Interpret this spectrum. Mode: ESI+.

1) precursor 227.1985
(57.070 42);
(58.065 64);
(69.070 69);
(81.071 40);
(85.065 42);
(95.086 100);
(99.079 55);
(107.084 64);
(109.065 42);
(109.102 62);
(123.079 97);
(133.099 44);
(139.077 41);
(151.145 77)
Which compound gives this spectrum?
By mass alone: 57.070 C4H9+. RT 841 s.

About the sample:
Organism listed for the study: Homo sapiens
Instrument: 6545 Q-TOF LC/MS
Preparation in this study: 5 million A549 cells extracted with cold methanol/water, lyophilized, redissolved in acetonitrile/water; Agilent 1290 UHPLC with Poroshell 120 SB-C18 column, Agilent 6545 Q-TOF.
Study: Metabolomics Workbench ST001610 - GNPS Control (DMSO 0.1%; v/v) and 10 uM DRB18 treated A549 lung cancer cells in vitro for 48 hours
Accession: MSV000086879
